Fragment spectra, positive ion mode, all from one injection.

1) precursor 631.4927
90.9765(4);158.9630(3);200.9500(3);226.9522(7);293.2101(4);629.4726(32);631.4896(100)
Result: Composition C37H68NaO6+; not identified further. A better scan would help confirm this. Elutes at 641 s.

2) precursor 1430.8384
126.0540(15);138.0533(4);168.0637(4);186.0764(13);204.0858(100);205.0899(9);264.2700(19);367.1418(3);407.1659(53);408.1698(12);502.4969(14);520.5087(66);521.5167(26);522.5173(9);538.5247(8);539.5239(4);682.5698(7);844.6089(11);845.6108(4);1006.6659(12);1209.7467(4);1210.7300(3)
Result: [M+H]+ of C68H123N3O28; a weak lead is i-Forssman d18:1/16:0, CCCCCCCCCCCCCC=CC(O)C(COC1OC(CO)C(OC2OC(CO)C(O)C(OC3OC(CO)C(O)C(OC4OC(CO)C(O)C(OC5OC(CO)C(O)C(O)C5NC(C)=O)C4NC(C)=O)C3O)C2O)C(O)C1O)NC(=O)CCCCCCCCCCCCCCC or something close to it. Class: Sphingolipids. Estimated probability 0.53. Elutes at 557 s.
Possible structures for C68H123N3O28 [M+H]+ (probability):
0.19 Forssman d18:1/16:0, CCCCCCCCCCCCCC=CC(O)C(COC1OC(CO)C(OC2OC(CO)C(OC3OC(CO)C(O)C(OC4OC(CO)C(O)C(OC5OC(CO)C(O)C(O)C5NC(C)=O)C4NC(C)=O)C3O)C(O)C2O)C(O)C1O)NC(=O)CCCCCCCCCCCCCCC
0.17 i-Forssman d18:1/16:0, CCCCCCCCCCCCCC=CC(O)C(COC1OC(CO)C(OC2OC(CO)C(O)C(OC3OC(CO)C(O)C(OC4OC(CO)C(O)C(OC5OC(CO)C(O)C(O)C5NC(C)=O)C4NC(C)=O)C3O)C2O)C(O)C1O)NC(=O)CCCCCCCCCCCCCCC
0.04 CCCCCCCCCCCCCC=CC(O)C(COC1OC(CO)C(OC2OC(CO)C(OC3OC(CO)C(O)C(OC4OC(COC5OC(CO)C(O)C(O)C5NC(C)=O)C(O)C(O)C4NC(C)=O)C3O)C(O)C2O)C(O)C1O)NC(=O)CCCCCCCCCCCCCCC
0.60 not listed

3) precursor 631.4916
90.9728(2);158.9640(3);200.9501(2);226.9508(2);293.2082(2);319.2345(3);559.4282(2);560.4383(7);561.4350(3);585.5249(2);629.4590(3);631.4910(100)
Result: Composition C37H68NaO6+; not identified further. A better scan would help confirm this. Elutes at 655 s.

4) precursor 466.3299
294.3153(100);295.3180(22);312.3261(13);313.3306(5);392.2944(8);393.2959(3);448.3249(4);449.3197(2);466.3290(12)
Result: A weak lead: LPE O-18:1, C23H48NO6P, [M+H]+. This ion alone may not settle the call. Estimated probability 0.66. Elutes at 461 s.

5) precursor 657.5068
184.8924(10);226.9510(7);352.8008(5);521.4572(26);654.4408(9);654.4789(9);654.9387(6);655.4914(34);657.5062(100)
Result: Ion formula probably C39H70NaO6+. A better scan would help confirm this. Elutes at 634 s.

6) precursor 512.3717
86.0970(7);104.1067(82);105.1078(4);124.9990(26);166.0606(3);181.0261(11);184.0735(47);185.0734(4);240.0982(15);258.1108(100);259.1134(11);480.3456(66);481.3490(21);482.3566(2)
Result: C25H55NO7P+; most likely C25H54NO7P as [M+H]+. No structure assigned. Class: Glycerophospholipids. Estimated probability 0.99. Elutes at 429 s.
Possible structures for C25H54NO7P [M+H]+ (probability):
0.23 1-O-(2-methoxyhexadecyl)-glycerol-3-phosphocholine, CCCCCCCCCCCCCCC(COCC(O)COP(=O)([O-])OCC[N+](C)(C)C)OC
0.13 CCCCCCCCCCCCCCCC(OC)OCC(O)COP(=O)([O-])OCC[N+](C)(C)C (in silico)
0.64 not listed

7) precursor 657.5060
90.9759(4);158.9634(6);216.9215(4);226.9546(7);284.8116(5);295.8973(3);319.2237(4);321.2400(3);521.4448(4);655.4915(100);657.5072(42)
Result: Ion formula probably C39H70NaO6+. Elutes at 641 s.

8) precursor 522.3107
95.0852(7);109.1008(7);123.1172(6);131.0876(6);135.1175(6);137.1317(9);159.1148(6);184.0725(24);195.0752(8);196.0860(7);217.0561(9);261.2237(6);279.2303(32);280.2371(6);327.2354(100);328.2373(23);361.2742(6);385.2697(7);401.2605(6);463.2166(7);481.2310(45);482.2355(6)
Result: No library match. No formula scored well. Small ions: 137.1317 C10H17+, 109.1008 C8H13+, 95.0852 C7H11+. Elutes at 406 s.

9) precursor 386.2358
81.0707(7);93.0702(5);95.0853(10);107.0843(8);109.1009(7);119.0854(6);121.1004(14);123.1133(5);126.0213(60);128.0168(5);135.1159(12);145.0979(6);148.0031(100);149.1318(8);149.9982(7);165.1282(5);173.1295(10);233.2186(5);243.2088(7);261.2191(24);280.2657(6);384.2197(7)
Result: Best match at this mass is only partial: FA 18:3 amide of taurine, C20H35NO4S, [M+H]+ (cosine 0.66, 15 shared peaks). Candidate ion formulas, none certain: C20H36NO4S+ (59% of fragment height). The first would be C20H35NO4S as [M+H]+. Small ions: 149.1318 C11H17+, 135.1159 C10H15+, 121.1004 C9H13+, 119.0854 C9H11+, 109.1009 C8H13+, 95.0853 C7H11+. Elutes at 395 s.

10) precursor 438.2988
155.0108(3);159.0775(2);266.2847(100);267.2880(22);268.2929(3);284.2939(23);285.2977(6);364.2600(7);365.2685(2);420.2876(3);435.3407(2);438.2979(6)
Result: Composition C21H45NO6P+; not identified further. Elutes at 424 s.

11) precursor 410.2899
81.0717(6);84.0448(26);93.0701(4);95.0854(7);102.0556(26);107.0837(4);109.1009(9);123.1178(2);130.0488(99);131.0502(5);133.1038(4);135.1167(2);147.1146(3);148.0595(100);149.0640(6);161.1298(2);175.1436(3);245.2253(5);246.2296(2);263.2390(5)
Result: C23H40NO5+; most likely C23H39NO5 as [M+H]+. No structure assigned. Class: Carboxylic acids and derivatives. Estimated probability 0.98. Elutes at 450 s.

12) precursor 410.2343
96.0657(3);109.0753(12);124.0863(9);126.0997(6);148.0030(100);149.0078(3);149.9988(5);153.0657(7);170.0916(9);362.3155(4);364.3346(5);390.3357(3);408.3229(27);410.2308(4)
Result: A weak lead: FA 18:2 amide of taurine, C20H37NO4S, [M+Na]+. Estimated probability 0.50. Elutes at 411 s.

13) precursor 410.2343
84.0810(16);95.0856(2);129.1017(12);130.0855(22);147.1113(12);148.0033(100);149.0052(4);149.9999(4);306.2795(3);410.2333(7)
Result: C20H37NNaO4S+; most likely C20H37NO4S as [M+Na]+. No structure assigned. Class: Fatty Acyls. Estimated probability 0.70. Elutes at 416 s.

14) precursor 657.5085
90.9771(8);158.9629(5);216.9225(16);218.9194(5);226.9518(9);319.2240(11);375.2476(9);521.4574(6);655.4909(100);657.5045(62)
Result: Ion formula probably C39H70NaO6+. Elutes at 645 s.

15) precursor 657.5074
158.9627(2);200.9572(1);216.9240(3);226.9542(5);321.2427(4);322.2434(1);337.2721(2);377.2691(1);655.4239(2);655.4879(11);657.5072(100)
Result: Composition C39H70NaO6+; not identified further. Elutes at 654 s.

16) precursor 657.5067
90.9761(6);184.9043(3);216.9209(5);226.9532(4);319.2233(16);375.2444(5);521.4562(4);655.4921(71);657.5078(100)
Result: Ion formula probably C39H70NaO6+. Elutes at 644 s.

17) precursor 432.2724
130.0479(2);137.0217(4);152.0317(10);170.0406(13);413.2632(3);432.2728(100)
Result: Composition C23H39NNaO5+; not identified further. Elutes at 452 s.

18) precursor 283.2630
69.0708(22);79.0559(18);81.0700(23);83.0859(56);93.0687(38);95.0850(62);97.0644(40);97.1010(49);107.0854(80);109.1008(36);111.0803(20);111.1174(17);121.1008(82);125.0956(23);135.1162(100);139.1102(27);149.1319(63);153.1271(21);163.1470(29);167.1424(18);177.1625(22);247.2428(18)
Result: C18H35O2+; most likely C18H34O2 as [M+H]+. No structure assigned. Class: Fatty Acyls. Estimated probability 0.86. Elutes at 458 s.

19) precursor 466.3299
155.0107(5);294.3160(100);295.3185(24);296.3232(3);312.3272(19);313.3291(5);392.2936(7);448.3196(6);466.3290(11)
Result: Composition C23H49NO6P+; not identified further. Elutes at 465 s.

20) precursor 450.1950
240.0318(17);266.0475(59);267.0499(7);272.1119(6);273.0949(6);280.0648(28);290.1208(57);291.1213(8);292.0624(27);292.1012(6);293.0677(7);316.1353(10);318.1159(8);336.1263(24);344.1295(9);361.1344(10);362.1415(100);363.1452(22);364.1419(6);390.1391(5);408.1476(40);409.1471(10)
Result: Ion formula probably C23H32NO6S+. Estimated probability 0.75. Elutes at 352 s.

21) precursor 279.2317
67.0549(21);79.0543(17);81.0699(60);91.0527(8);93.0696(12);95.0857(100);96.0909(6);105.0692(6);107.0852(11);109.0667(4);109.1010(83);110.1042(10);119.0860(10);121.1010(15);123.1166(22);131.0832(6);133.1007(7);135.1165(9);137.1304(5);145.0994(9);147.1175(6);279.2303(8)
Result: Probably FA 18:3, C18H30O2, as [M+H]+. Estimated probability 0.81. Elutes at 491 s.

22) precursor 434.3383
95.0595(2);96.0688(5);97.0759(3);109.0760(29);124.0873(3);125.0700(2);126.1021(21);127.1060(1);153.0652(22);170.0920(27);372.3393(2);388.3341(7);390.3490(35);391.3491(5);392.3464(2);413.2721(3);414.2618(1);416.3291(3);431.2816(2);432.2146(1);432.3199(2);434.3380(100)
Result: C25H44N3O3+; most likely C25H43N3O3 as [M+H]+. No structure assigned. Class: Carboxylic acids and derivatives. Estimated probability 0.99. Elutes at 420 s.

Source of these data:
Source given for the study: food metagenome
Instrument: maXis
Material: ground meat
Strain: Kroger brand
Method: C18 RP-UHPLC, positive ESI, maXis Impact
Extract: ethanol-water (19:1)
Study: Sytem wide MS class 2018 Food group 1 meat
